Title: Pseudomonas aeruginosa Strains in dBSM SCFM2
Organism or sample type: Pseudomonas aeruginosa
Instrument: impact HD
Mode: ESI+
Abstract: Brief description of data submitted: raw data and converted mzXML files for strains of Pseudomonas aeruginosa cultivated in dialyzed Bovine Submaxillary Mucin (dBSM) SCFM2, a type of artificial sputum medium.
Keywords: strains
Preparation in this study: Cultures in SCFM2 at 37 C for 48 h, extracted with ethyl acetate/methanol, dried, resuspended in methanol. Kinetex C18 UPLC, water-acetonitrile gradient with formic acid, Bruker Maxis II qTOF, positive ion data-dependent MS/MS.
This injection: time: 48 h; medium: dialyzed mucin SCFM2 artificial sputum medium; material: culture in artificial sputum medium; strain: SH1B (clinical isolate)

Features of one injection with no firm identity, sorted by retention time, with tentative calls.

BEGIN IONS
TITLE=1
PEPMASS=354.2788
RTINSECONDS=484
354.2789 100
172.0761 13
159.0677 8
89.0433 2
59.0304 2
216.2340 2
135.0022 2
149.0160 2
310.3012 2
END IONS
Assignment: Best ion formula, uncertain: C24H36NO+. Class: Quinolines and derivatives. Estimated probability 0.66.
Peaks:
159.0677 C10H9NO+•
172.0761 C11H10NO+
354.2789 C24H36NO+ precursor

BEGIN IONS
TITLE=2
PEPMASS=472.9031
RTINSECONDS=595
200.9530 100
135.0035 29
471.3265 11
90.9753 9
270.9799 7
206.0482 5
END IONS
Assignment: Reads as inorganic or metal-containing ion. Estimated probability 0.80.

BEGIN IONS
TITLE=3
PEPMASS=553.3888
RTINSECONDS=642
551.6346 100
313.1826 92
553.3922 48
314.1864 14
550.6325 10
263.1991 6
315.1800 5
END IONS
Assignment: Best ion formula, uncertain: C30H58NaO5S+.

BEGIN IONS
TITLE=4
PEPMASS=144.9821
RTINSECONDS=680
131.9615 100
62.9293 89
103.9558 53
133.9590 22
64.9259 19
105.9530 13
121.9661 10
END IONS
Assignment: Reads as inorganic or metal-containing ion. Estimated probability 0.80.

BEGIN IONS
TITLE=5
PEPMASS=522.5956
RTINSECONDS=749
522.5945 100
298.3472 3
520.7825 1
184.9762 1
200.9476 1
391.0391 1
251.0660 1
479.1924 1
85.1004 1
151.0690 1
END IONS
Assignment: Best ion formula, uncertain: C36H76N+.

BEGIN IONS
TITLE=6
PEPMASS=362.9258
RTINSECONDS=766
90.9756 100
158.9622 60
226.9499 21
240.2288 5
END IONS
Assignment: Reads as inorganic or metal-containing ion. Estimated probability 0.80.

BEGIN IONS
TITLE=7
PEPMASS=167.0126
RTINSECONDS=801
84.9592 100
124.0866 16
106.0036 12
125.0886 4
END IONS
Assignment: Reads as inorganic or metal-containing ion. This scan alone may not settle the call. Estimated probability 0.78.

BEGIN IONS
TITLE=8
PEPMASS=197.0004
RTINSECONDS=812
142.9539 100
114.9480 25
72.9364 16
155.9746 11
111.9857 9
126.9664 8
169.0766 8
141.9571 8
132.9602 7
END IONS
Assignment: Reads as inorganic or metal-containing ion. Estimated probability 0.80.
